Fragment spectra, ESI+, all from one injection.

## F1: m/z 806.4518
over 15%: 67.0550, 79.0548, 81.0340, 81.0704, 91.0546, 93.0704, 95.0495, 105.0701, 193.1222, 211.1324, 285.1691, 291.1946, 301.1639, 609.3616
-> Main product ions: 291.1946 C18H27O3+, 81.0704 C6H9+, 79.0548 C6H7+, 67.0550 C5H7+. Ion formula probably C39H68NO16+. CE 27.5.

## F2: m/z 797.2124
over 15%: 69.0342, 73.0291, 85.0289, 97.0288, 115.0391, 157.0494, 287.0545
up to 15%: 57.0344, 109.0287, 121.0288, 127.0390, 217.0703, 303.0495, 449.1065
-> Fragments: 287.0545 C15H11O6+, 157.0494 C7H9O4+, 97.0288 C5H5O2+. Ion C35H41O21+, likely [M+H]+ of C35H40O21; structure open. Class: Flavonoids. CE 27.5.

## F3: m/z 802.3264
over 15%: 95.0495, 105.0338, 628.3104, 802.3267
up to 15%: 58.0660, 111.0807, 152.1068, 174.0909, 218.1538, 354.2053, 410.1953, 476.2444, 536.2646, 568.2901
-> Small ions: 111.0807 C7H11O+, 95.0495 C6H7O+. CE 27.5.

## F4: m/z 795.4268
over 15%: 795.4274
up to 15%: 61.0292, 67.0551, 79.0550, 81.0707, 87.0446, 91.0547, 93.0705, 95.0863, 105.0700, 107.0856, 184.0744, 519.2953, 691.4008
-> Small ions: 93.0705 C7H9+, 91.0547 C7H7+, 87.0446 C4H7O2+, 81.0707 C6H9+, 79.0550 C6H7+. Possible markers: 91.0547 (benzyl or tropylium). CE 27.5.

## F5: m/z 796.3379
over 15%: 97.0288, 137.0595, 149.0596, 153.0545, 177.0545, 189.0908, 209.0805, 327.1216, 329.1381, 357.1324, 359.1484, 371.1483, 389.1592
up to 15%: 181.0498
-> Small ions: 97.0288 C5H5O2+. CE 27.5.

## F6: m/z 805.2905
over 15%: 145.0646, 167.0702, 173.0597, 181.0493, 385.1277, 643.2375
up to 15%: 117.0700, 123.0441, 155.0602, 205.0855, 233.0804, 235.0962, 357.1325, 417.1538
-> Losses from the precursor: C6H10O5 to 643.2375. Fragment formulas: 643.2375 C33H39O13+, 385.1277 C21H21O7+, 181.0493 C9H9O4+, 167.0702 C9H11O3+. Ion C39H49O18+, likely [M+H]+ of C39H48O18; structure open. Class: Lignan glycosides. CE 27.5.

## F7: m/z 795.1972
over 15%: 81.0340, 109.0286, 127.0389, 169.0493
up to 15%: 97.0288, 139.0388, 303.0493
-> Small ions: 127.0389 C6H7O3+, 109.0286 C6H5O2+, 97.0288 C5H5O2+, 81.0340 C5H5O+. CE 27.5.

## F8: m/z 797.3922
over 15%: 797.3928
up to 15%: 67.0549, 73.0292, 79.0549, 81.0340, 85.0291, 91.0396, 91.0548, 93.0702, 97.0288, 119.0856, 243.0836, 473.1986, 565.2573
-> Small ions: 97.0288 C5H5O2+, 91.0548 C7H7+, 85.0291 C4H5O2+, 81.0340 C5H5O+, 79.0549 C6H7+. Possible markers: 91.0548 (benzyl or tropylium). CE 27.5.

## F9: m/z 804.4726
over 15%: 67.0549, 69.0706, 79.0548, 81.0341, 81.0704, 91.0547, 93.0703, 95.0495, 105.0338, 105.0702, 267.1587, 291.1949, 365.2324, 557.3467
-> Small ions: 93.0703 C7H9+, 81.0704 C6H9+, 81.0341 C5H5O+, 79.0548 C6H7+, 67.0549 C5H7+. CE 27.5.

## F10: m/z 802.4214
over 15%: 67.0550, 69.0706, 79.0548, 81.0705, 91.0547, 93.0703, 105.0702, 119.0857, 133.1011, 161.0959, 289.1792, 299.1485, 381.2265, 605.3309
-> Assigned ions: 605.3309 C33H49O10+, 381.2265 C21H33O6+, 299.1485 C15H23O6+. Ion formula probably C39H64NO16+. CE 27.5.

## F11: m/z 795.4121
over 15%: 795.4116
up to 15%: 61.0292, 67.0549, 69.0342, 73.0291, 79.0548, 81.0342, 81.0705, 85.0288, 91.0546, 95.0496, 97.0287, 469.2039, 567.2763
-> Small ions: 97.0287 C5H5O2+, 91.0546 C7H7+, 85.0288 C4H5O2+, 81.0705 C6H9+, 81.0342 C5H5O+. Possible markers: 91.0546 (benzyl or tropylium). CE 27.5.

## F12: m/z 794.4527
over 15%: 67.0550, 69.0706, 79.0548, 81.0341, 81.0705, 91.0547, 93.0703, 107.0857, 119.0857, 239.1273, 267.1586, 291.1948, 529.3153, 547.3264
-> Small ions: 91.0547 C7H7+, 81.0705 C6H9+, 81.0341 C5H5O+, 79.0548 C6H7+, 67.0550 C5H7+. Possible markers: 91.0547 (benzyl or tropylium). CE 27.5.

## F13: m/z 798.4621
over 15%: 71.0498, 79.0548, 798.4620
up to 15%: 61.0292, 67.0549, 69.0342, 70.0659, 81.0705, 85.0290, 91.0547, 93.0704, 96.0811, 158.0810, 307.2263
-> Assigned ions: 79.0548 C6H7+, 71.0498 C4H7O+. Ion formula probably C41H68NO14+. CE 27.5.

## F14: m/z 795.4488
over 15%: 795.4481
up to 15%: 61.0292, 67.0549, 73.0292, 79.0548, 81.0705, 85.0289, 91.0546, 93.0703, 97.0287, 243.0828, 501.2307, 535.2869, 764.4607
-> Small ions: 97.0287 C5H5O2+, 93.0703 C7H9+, 91.0546 C7H7+, 79.0548 C6H7+, 61.0292 C2H5O2+. Possible markers: 91.0546 (benzyl or tropylium). CE 27.5.

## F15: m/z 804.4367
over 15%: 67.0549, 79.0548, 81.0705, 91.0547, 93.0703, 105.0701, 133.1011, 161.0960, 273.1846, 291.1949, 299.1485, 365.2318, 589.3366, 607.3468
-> Small ions: 133.1011 C10H13+, 91.0547 C7H7+, 81.0705 C6H9+, 79.0548 C6H7+, 67.0549 C5H7+. Possible markers: 91.0547 (benzyl or tropylium). CE 27.5.

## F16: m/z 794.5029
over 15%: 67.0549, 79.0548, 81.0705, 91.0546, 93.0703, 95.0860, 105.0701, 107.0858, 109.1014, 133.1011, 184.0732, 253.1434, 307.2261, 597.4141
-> Small ions: 93.0703 C7H9+, 91.0546 C7H7+, 81.0705 C6H9+, 79.0548 C6H7+, 67.0549 C5H7+. Possible markers: 91.0546 (benzyl or tropylium). CE 27.5.

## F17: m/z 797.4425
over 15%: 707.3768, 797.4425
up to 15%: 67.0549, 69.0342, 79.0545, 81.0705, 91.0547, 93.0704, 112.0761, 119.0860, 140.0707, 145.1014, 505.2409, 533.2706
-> Small ions: 140.0707 C7H10NO2+, 91.0547 C7H7+, 81.0705 C6H9+, 69.0342 C4H5O+, 67.0549 C5H7+. Possible markers: 91.0547 (benzyl or tropylium). CE 27.5.

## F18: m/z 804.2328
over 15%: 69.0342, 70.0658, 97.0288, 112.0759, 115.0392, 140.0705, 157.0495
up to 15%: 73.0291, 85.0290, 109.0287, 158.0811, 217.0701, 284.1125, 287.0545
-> Assigned ions: 287.0545 C15H11O6+, 284.1125 C13H18NO6+, 157.0495 C7H9O4+, 115.0392 C5H7O3+, 97.0288 C5H5O2+, 69.0342 C4H5O+. Ion formula probably C37H42NO19+. CE 27.5.

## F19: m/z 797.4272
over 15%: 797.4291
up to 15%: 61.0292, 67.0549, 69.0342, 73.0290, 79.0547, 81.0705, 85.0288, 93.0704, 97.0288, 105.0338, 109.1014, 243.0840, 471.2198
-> Fragment formulas: 471.2198 C21H36NaO10+, 105.0338 C7H5O+, 85.0288 C4H5O2+. Ion formula probably C39H66NaO15+. CE 27.5.

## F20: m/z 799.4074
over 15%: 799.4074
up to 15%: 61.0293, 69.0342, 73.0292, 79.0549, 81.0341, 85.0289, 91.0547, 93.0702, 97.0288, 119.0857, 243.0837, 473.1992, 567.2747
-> Small ions: 119.0857 C9H11+, 93.0702 C7H9+, 91.0547 C7H7+, 85.0289 C4H5O2+, 81.0341 C5H5O+. Possible markers: 91.0547 (benzyl or tropylium). CE 27.5.

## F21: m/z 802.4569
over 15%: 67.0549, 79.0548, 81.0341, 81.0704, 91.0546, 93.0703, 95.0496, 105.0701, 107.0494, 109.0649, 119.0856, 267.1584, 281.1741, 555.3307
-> Small ions: 91.0546 C7H7+, 81.0704 C6H9+, 81.0341 C5H5O+, 79.0548 C6H7+, 67.0549 C5H7+. Possible markers: 91.0546 (benzyl or tropylium). CE 27.5.

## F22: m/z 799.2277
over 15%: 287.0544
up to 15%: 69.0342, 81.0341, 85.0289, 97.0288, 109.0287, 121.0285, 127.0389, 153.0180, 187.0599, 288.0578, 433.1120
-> Fragment formulas: 287.0544 C15H11O6+, 85.0289 C4H5O2+, 81.0341 C5H5O+, 69.0342 C4H5O+. Tentatively CC(=O)OC1C(C)OC(OCC2OC(Oc3c(-c4ccc(O)cc4)oc4cc(O)cc(O)c4c3=O)C(OC3OC(CO)C(O)C(O)C3O)C(O)C2O)C(O)C1O or a related isomer (C35H42O21, [M+H]+). Class: Flavonoids. CE 27.5.
Chance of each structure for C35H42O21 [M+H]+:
  CC(=O)OC1C(C)OC(OCC2OC(Oc3c(-c4ccc(O)cc4)oc4cc(O)cc(O)c4c3=O)C(OC3OC(CO)C(O)C(O)C3O)C(O)C2O)C(O)C1O (0.08)
  CC(=O)OC1C(C)OC(OC2C(Oc3c(-c4ccc(O)cc4)oc4cc(OC5OC(CO)C(O)C(O)C5O)cc(O)c4c3=O)OC(CO)C(O)C2O)C(O)C1O (in silico) (0.05)
  not listed (0.87)

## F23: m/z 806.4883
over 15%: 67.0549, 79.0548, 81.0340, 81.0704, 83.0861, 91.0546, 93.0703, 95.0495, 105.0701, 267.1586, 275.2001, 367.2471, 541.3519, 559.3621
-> Small ions: 95.0495 C6H7O+, 83.0861 C6H11+, 81.0704 C6H9+, 81.0340 C5H5O+, 67.0549 C5H7+. CE 27.5.

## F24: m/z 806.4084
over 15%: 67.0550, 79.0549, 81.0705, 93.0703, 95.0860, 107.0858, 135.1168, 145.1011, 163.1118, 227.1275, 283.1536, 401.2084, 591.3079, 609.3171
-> Small ions: 163.1118 C11H15O+, 135.1168 C10H15+, 93.0703 C7H9+, 81.0705 C6H9+, 79.0549 C6H7+. CE 27.5.

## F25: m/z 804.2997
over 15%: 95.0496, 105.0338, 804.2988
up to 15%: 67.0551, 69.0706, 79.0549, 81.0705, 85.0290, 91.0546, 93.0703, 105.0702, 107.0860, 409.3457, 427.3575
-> Small ions: 105.0702 C8H9+, 95.0496 C6H7O+, 93.0703 C7H9+, 91.0546 C7H7+, 81.0705 C6H9+. CE 27.5.

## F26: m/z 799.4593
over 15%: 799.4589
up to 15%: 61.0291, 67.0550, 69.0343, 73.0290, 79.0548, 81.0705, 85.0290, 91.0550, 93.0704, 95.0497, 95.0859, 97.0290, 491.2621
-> Small ions: 93.0704 C7H9+, 81.0705 C6H9+, 79.0548 C6H7+, 67.0550 C5H7+, 61.0291 C2H5O2+. CE 27.5.

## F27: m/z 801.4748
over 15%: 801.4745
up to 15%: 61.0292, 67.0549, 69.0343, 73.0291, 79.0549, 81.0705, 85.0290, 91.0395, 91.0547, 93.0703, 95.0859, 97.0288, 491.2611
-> Peaks explained: 491.2611 C25H40NaO8+, 61.0292 C2H5O2+. Ion formula probably C43H70NaO12+. CE 27.5.

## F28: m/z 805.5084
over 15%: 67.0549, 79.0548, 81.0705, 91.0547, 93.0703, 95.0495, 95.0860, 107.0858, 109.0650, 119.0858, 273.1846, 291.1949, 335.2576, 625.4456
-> Losses from the precursor: C6H12O6 to 625.4456. Fragment formulas: 291.1949 C18H27O3+, 81.0705 C6H9+. Ion formula probably C45H73O12+. CE 27.5.

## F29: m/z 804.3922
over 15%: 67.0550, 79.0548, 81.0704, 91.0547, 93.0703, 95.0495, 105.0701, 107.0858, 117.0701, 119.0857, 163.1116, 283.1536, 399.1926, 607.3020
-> Small ions: 107.0858 C8H11+, 93.0703 C7H9+, 91.0547 C7H7+, 81.0704 C6H9+, 79.0548 C6H7+. Possible markers: 91.0547 (benzyl or tropylium). CE 27.5.

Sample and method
Source given for the study: Aconitum carmichaelii
Acquired on: Q Exactive
Study: Reference metabolome of Aconitum carmichaelii, several tissues, redundant spectra removed
